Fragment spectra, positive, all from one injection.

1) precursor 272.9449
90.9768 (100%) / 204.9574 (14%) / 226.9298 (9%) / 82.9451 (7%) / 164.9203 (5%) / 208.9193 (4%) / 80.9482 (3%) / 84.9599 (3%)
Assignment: Likely inorganic or metal-containing ion. Estimated probability 0.80. It comes off at 67 s.

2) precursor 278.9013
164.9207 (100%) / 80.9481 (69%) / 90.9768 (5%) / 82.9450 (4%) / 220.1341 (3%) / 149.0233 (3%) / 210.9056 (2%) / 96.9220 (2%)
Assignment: Likely inorganic or metal-containing ion. Estimated probability 0.80. It comes off at 67 s.

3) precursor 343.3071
343.3070 (100%) [C18H39N4O2+ precursor] / 100.1122 (43%) [C6H14N+] / 209.1651 (20%) / 227.1755 (7%) [C12H23N2O2+ loss of C6H16N2] / 83.0857 (2%) [C6H11+] / 281.1121 (2%) / 139.0864 (1%) / 326.0883 (1%) /
117.1387 (1%) / 325.1030 (1%) / 263.1036 (1%) / 325.2953 (1%) / 279.0973 (1%)
Assignment: Tentatively N,N'-bis(6-aminohexyl)hexanediamide, NCCCCCCNC(=O)CCCCC(=O)NCCCCCCN (C18H38N4O2, [M+H]+). Estimated probability 0.58. It comes off at 99 s.
Possible structures for C18H38N4O2 [M+H]+ (probability): N,N'-bis(6-aminohexyl)hexanediamide, NCCCCCCNC(=O)CCCCC(=O)NCCCCCCN (58%) | something else (42%)

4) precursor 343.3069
343.3070 (100%) [C18H39N4O2+ precursor] / 100.1121 (41%) [C6H14N+] / 209.1650 (17%) / 227.1755 (7%) [C12H23N2O2+ loss of C6H16N2] / 83.0858 (2%) / 117.1386 (1%) / 325.2968 (1%) / 326.2814 (1%) /
139.0866 (1%)
Assignment: Tentatively N,N'-bis(6-aminohexyl)hexanediamide, NCCCCCCNC(=O)CCCCC(=O)NCCCCCCN (C18H38N4O2, [M+H]+). Estimated probability 0.58. It comes off at 109 s.
Possible structures for C18H38N4O2 [M+H]+ (probability): N,N'-bis(6-aminohexyl)hexanediamide, NCCCCCCNC(=O)CCCCC(=O)NCCCCCCN (58%) | something else (42%)

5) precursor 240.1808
195.1229 (100%) [C8H19O5+ loss of C2H7N] / 89.0599 (42%) [C4H9O2+ loss of C6H17NO3] / 133.0861 (25%) / 177.1123 (7%) [C8H17O4+ loss of C2H9NO] / 107.0704 (5%) [C4H11O3+ from *OCCOCCO] / 151.0968 (4%) [C6H15O4+ from *OCCOCCOCCO] / 234.9616 (3%) / 180.1388 (3%) /
216.9503 (3%) / 84.9605 (3%) / 222.1495 (2%)
Assignment: [M+NH4]+ of C10H22O5, probably 3,6,9,12-Tetraoxatetradecan-1-ol, CCOCCOCCOCCOCCO. Likely class: Organooxygen compounds. Estimated probability 0.72. It comes off at 112 s.
Possible structures for C10H22O5 [M+NH4]+ (probability): 3,6,9,12-Tetraoxatetradecan-1-ol, CCOCCOCCOCCOCCO (72%) | something else (28%)

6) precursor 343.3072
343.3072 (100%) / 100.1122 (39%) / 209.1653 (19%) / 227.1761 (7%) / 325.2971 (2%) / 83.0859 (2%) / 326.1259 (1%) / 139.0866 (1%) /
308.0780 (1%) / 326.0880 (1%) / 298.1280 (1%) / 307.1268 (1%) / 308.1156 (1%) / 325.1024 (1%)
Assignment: Tentative formulas, best first: C18H39N4O2+, score 0.84. Top candidate: [M+H]+ of C18H38N4O2. If C18H39N4O2+: peaks explained: 325.2971 C18H37N4O+, 227.1761 C12H23N2O2+, 100.1122 C6H14N+. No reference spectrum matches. It comes off at 115 s.

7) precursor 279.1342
279.1354 (100%) [C14H19N2O4+ precursor] / 136.0759 (34%) [C8H10NO+ loss of C6H9NO3] / 116.0707 (28%) [C5H10NO2+ loss of C9H9NO2] / 261.1236 (17%) [C14H17N2O3+ loss of H2O] / 149.0239 (7%) [C8H5O3+ loss of C6H14N2O] / 233.1293 (5%) [C13H17N2O2+ loss of CH2O2] / 262.1082 (3%) [C14H16NO4+ loss of NH3] / 261.0879 (3%) /
220.0973 (2%) [C12H14NO3+ loss of C2H5NO] / 217.1336 (2%) [C13H17N2O+ loss of CH2O3] / 233.0918 (2%) [C12H13N2O3+ loss of C2H6O] / 91.0544 (2%) [C7H7+ loss of C7H12N2O4] / 243.1121 (2%) [C14H15N2O2+ loss of 2 H2O] / 172.0969 (2%) [C8H14NO3+ loss of C6H5NO]
Assignment: Tentatively tyrosyl-proline, NC(Cc1ccc(O)cc1)C(=O)N1CCCC1C(=O)O or a related isomer (C14H18N2O4, [M+H]+). Likely class: Carboxylic acids and derivatives. Estimated probability 0.61. It comes off at 132 s.
Possible structures for C14H18N2O4 [M+H]+ (probability): tyrosyl-proline, NC(Cc1ccc(O)cc1)C(=O)N1CCCC1C(=O)O (22%) | something else (78%)

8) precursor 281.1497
281.1504 (100%) [C14H21N2O4+ precursor] / 263.1397 (28%) [C14H19N2O3+ loss of H2O] / 245.1289 (16%) [C14H17N2O2+ loss of 2 H2O] / 263.1036 (11%) / 235.1445 (4%) [C13H19N2O2+ loss of CH2O2] / 217.1341 (3%) [C13H17N2O+ loss of CH2O2 + H2O] / 264.1235 (3%) [C14H18NO4+ loss of NH3] / 219.1133 (2%) [C12H15N2O2+ loss of C2H6O2] /
193.1341 (2%) [C11H17N2O+ loss of C3H4O3] / 235.1086 (2%) [C12H15N2O3+ loss of C2H6O] / 192.1017 (2%) [C11H14NO2+ loss of C3H7NO2] / 237.1236 (2%) [C12H17N2O3+ loss of C2H4O] / 174.0915 (2%) [C11H12NO+ loss of C3H9NO3] / 246.1111 (2%)
Assignment: Ion formula C14H21N2O4+; adduct and structure open. This scan alone may not settle the call. Estimated probability 0.93. It comes off at 141 s.

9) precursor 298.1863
253.1286 (100%) [C10H21O7+ loss of C2H7N] / 103.0390 (64%) [C4H7O3+ loss of C8H21NO4] / 136.0619 (54%) / 207.1231 (45%) [C9H19O5+ loss of C3H9NO2] / 133.0860 (39%) [C6H13O3+ loss of C6H15NO4] / 89.0598 (29%) [C4H9O2+] / 131.0702 (23%) [C6H11O3+ loss of C6H17NO4] / 235.1188 (23%) [C10H19O6+ loss of C2H9NO] /
121.0860 (22%) [C5H13O3+ loss of C7H15NO4] / 87.0442 (17%) [C4H7O2+] / 280.1194 (11%) / 147.0653 (10%) [C6H11O4+ loss of C6H17NO3] / 280.1917 (6%) / 281.1135 (6%)
Assignment: Best ion formula, uncertain: C12H28NO7+. Estimated probability 0.76. It comes off at 155 s.

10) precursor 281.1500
281.1499 (100%) [C14H21N2O4+ precursor] / 263.1387 (24%) [C14H19N2O3+ loss of H2O] / 245.1292 (11%) [C14H17N2O2+ loss of 2 H2O] / 263.1033 (9%) / 124.0757 (6%) [C7H10NO+ loss of C7H11NO3] / 264.1233 (4%) [C14H18NO4+ loss of NH3] / 179.1175 (4%) [C10H15N2O+ loss of C4H6O3] / 235.1449 (3%) [C13H19N2O2+ loss of CH2O2] /
140.0702 (3%) [C7H10NO2+ loss of C7H11NO2] / 235.1082 (3%) [C12H15N2O3+ loss of C2H6O] / 176.1066 (3%) [C11H14NO+ loss of C3H7NO3] / 246.1134 (3%) [C14H16NO3+ loss of H2O + NH3] / 218.1174 (3%) [C13H16NO2+ loss of CH5NO2] / 217.1340 (3%) [C13H17N2O+ loss of CH2O2 + H2O]
Assignment: Best ion formula, uncertain: C14H21N2O4+. Estimated probability 0.59. It comes off at 155 s.

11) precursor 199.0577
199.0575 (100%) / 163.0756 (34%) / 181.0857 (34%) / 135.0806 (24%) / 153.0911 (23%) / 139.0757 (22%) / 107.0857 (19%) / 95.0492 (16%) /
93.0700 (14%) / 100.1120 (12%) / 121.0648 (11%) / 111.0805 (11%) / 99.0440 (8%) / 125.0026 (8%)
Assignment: Best ion formula, uncertain: C7H12NaO5+. Another ion of the same compound would help confirm this. It comes off at 158 s.

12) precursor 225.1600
225.1596 (100%) [C12H21N2O2+ precursor] / 98.0965 (38%) [C6H12N+ loss of C6H9NO2] / 180.1017 (14%) [C10H14NO2+ loss of C2H7N] / 208.0969 (14%) / 189.0735 (10%) / 149.0590 (6%) / 207.1491 (6%) [C12H19N2O+ loss of H2O] / 207.0986 (5%) /
105.0697 (5%) [C8H9+ loss of C4H12N2O2] / 109.0646 (4%) [C7H9O+ loss of C5H12N2O] / 179.0696 (4%) / 189.0898 (4%) / 166.0861 (4%) [C9H12NO2+ loss of C3H9N] / 138.0916 (4%) [C8H12NO+ loss of C4H9NO]
Assignment: Likely formula C12H20N2O2 ([M+H]+, ion C12H21N2O2+). Estimated probability 0.81. It comes off at 163 s.

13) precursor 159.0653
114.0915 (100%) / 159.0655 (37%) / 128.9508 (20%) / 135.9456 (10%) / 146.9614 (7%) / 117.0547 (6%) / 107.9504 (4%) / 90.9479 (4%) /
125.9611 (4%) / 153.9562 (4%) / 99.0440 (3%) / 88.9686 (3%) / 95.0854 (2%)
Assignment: Ion formula C7H11O4+; adduct and structure open. This scan alone may not settle the call. Much of the strong signal is not assigned to this ion. It comes off at 163 s.

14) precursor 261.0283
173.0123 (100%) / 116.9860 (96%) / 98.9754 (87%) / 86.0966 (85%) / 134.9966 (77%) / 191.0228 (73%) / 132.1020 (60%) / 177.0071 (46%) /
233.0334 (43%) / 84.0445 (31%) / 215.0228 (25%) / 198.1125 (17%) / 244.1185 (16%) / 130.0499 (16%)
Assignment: Probably not a sample metabolite as such: calcium adduct ion, CaC8H13O7+. Estimated probability 0.82. It comes off at 165 s.

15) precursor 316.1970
87.0442 (100%) [C4H7O2+] / 175.0967 (24%) / 316.1925 (11%) / 281.1031 (6%) / 263.1501 (5%) [C12H23O6+ loss of 2 H2O + NH3] / 131.0704 (5%) [C6H11O3+ loss of C6H19NO5] / 263.0920 (4%) / 89.0599 (3%) /
114.0915 (3%) / 299.1114 (3%) / 157.0863 (2%) / 298.1297 (2%)
Assignment: Best ion formula, uncertain: C12H30NO8+. Estimated probability 0.66. It comes off at 169 s.

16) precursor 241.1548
241.1554 (100%) [C12H21N2O3+ precursor] / 114.0916 (60%) [C6H12NO+ loss of C6H9NO2] / 118.0581 (53%) / 196.0961 (53%) [C10H14NO3+ loss of C2H7N] / 117.0549 (48%) [C5H9O3+ loss of C7H12N2] / 79.0545 (41%) [C6H7+ loss of C6H14N2O3] / 109.0649 (36%) [C7H9O+ loss of C5H12N2O2] / 167.0704 (35%) [C9H11O3+ loss of C3H10N2] /
177.0908 (34%) [C11H13O2+ loss of CH8N2O] / 177.0546 (31%) / 100.1123 (31%) [C6H14N+ loss of C6H7NO3] / 93.0706 (26%) [C7H9+ loss of C5H12N2O3] / 135.0803 (25%) [C9H11O+ loss of C3H10N2O2] / 128.0707 (25%) [C6H10NO2+ loss of C6H11NO]
Assignment: Best ion formula, uncertain: C12H21N2O3+. Estimated probability 0.68. It comes off at 177 s.

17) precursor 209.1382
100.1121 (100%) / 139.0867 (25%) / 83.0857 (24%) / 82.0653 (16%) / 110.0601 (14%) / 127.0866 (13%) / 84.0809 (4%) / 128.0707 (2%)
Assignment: Ion formula C9H21O5+; adduct and structure open. Much of the strong signal is not assigned to this ion. It comes off at 178 s.

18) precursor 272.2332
227.1755 (100%) [C12H23N2O2+ loss of C2H7N] / 100.1121 (56%) [C6H14N+ loss of C8H16N2O2] / 209.1649 (30%) [C12H21N2O+ loss of C2H9NO]
Assignment: Best ion formula, uncertain: C14H30N3O2+. This scan alone may not settle the call. Estimated probability 0.73. It comes off at 178 s.

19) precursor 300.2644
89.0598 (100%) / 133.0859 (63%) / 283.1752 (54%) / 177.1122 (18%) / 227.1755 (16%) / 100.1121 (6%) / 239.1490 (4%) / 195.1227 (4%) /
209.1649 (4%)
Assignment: By mass alone: 100.1121 C6H14N+, 89.0598 C4H9O2+. Commonly read as 89.0598 (polyethylene glycol unit), though other structures fit. No confident formula. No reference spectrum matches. It comes off at 179 s.

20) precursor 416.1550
190.0977 (100%) / 363.1078 (64%) [C18H19O8+ loss of 2 H2O + NH3] / 381.1187 (64%) [C18H21O9+ loss of H2O + NH3] / 335.1130 (48%) [C17H19O7+ loss of CH7NO3] / 317.1019 (43%) [C17H17O6+ loss of CH9NO4] / 289.1076 (32%) [C16H17O5+ loss of C2H9NO5] / 399.1325 (32%) / 345.0974 (29%) [C18H17O7+ loss of H9NO3] /
120.0810 (25%) / 363.1455 (24%) / 317.1385 (19%) / 353.1232 (18%) [C17H21O8+ loss of CH5NO2] / 271.0973 (18%) [C16H15O4+ loss of C2H11NO6] / 299.0910 (17%) [C17H15O5+ loss of CH11NO5]
Assignment: Ion formula C18H26NO10+; adduct and structure open. Estimated probability 1.00. It comes off at 181 s.

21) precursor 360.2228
87.0442 (100%) [C4H7O2+] / 131.0705 (26%) [C6H11O3+] / 219.1227 (11%) / 89.0598 (9%) [C4H9O2+] / 113.0599 (7%) [C6H9O2+] / 175.0968 (6%) [C8H15O4+ loss of C6H19NO5] / 325.0924 (5%) / 133.0862 (4%) [C6H13O3+] /
307.1755 (4%) [C14H27O7+ loss of 2 H2O + NH3] / 360.2195 (4%) [C14H34NO9+ precursor] / 307.1185 (3%) / 325.1289 (3%) / 307.0817 (3%) / 117.0910 (3%)
Assignment: Best ion formula, uncertain: C14H34NO9+. Another ion of the same compound would help confirm this. Estimated probability 0.86. It comes off at 183 s.

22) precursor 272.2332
227.1755 (100%) [C12H23N2O2+ loss of C2H7N] / 100.1121 (49%) [C6H14N+ loss of C8H16N2O2] / 209.1649 (28%) [C12H21N2O+ loss of C2H9NO]
Assignment: Best ion formula, uncertain: C14H30N3O2+. This scan alone may not settle the call. Estimated probability 0.73. It comes off at 184 s.

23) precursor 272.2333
227.1756 (100%) [C12H23N2O2+ loss of C2H7N] / 100.1121 (47%) [C6H14N+ loss of C8H16N2O2] / 209.1650 (26%) [C12H21N2O+ loss of C2H9NO] / 255.1704 (4%) / 128.1071 (4%) [C7H14NO+ loss of C7H16N2O] / 83.0857 (3%)
Assignment: Best ion formula, uncertain: C14H30N3O2+. This scan alone may not settle the call. Estimated probability 0.73. It comes off at 190 s.

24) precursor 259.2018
259.2019 (100%) [C13H27N2O3+ precursor] / 100.1121 (72%) [C6H14N+ loss of C7H13NO3] / 214.1439 (48%) [C11H20NO3+ loss of C2H7N] / 86.0966 (29%) [C5H12N+ loss of C8H15NO3] / 196.1333 (23%) [C11H18NO2+ loss of C2H9NO] / 209.1650 (18%) [C12H21N2O+ loss of CH6O2] / 114.0915 (13%) [C6H12NO+ loss of C7H15NO2] / 186.1489 (12%) [C10H20NO2+ loss of C3H7NO] /
111.0441 (10%) [C6H7O2+ loss of C7H20N2O] / 168.1385 (10%) [C10H18NO+ loss of C3H9NO2] / 128.0706 (9%) [C6H10NO2+ loss of C7H17NO] / 227.1755 (9%) [C12H23N2O2+ loss of CH4O] / 117.1386 (6%) [C6H17N2+ loss of C7H10O3] / 210.1489 (5%) [C12H20NO2+ loss of CH7NO]
Assignment: Tentatively 7-(6-aminohexylamino)-7-oxoheptanoic acid, NCCCCCCNC(=O)CCCCCC(=O)O or a related isomer (C13H26N2O3, [M+H]+). Likely class: Fatty Acyls. Estimated probability 0.51. It comes off at 194 s.
Possible structures for C13H26N2O3 [M+H]+ (probability): 7-(6-aminohexylamino)-7-oxoheptanoic acid, NCCCCCCNC(=O)CCCCCC(=O)O (22%) | something else (78%)

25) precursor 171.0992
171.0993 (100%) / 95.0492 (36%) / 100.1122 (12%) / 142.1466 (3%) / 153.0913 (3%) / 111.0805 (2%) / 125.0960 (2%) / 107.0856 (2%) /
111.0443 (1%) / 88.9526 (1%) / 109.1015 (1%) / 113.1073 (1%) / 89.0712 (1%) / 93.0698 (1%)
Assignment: Ion formula C7H16NaO3+; adduct and structure open. Another ion of the same compound would help confirm this. It comes off at 195 s.

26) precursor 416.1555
381.1165 (100%) / 363.1072 (83%) [C18H19O8+ loss of 2 H2O + NH3] / 335.1130 (73%) [C17H19O7+ loss of CH7NO3] / 317.1020 (61%) [C17H17O6+ loss of CH9NO4] / 363.1452 (48%) / 353.1236 (48%) [C17H21O8+ loss of CH5NO2] / 399.1300 (45%) [C18H23O10+ loss of NH3] / 289.1073 (43%) [C16H17O5+ loss of C2H9NO5] /
345.0987 (38%) / 381.1564 (36%) / 317.1384 (35%) / 345.1304 (33%) / 275.0920 (24%) [C15H15O5+ loss of C3H11NO5] / 273.1129 (23%) [C16H17O4+ loss of C2H9NO6]
Assignment: Likely formula C18H22O10 ([M+NH4]+, ion C18H26NO10+). Estimated probability 0.98. It comes off at 200 s.

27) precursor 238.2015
117.0911 (100%) [C6H13O2+ loss of C5H15NO2] / 193.1436 (74%) [C9H21O4+ loss of C2H7N] / 206.1176 (69%) / 220.0971 (39%) / 220.1341 (21%) / 188.1073 (17%) / 101.0599 (17%) [C5H9O2+ loss of C6H19NO2] / 192.1033 (14%) /
99.0441 (12%) [C5H7O2+ loss of C6H21NO2] / 175.1328 (11%) [C9H19O3+ loss of C2H9NO] / 202.0862 (10%) / 115.0752 (10%) [C6H11O2+ loss of C5H17NO2] / 194.1172 (10%) / 203.0916 (9%)
Assignment: Likely formula C11H24O4 ([M+NH4]+, ion C11H28NO4+). This scan alone may not settle the call. Estimated probability 0.81. It comes off at 206 s.

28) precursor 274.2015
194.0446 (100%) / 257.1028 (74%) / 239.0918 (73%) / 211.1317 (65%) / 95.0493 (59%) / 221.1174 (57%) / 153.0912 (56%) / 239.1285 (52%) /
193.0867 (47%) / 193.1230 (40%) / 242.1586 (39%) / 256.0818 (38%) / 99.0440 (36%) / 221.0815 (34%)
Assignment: Best ion formula, uncertain: C14H28NO4+. This scan alone may not settle the call. It comes off at 206 s.

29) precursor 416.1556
381.1160 (100%) / 335.1127 (74%) [C17H19O7+ loss of CH7NO3] / 210.1493 (71%) [C12H20NO2+] / 363.1070 (71%) [C18H19O8+ loss of 2 H2O + NH3] / 371.2657 (62%) / 317.1019 (51%) [C17H17O6+ loss of CH9NO4] / 354.2389 (38%) / 363.1451 (36%) /
345.1338 (35%) / 399.1276 (35%) / 345.0977 (33%) [C18H17O7+ loss of H9NO3] / 353.1229 (32%) [C17H21O8+ loss of CH5NO2] / 381.1648 (31%) / 289.1074 (26%) [C16H17O5+ loss of C2H9NO5]
Assignment: Ion formula C18H26NO10+; adduct and structure open. Estimated probability 1.00. It comes off at 208 s.

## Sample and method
Source given for the study: environmental samples
Acquired on: Q Exactive
Setting: coral reef
Material: reef water dissolved organic matter
Data set: Moorea2021 Diel PearlJam Recharge
Keywords: Coral reefs, DOM
Repository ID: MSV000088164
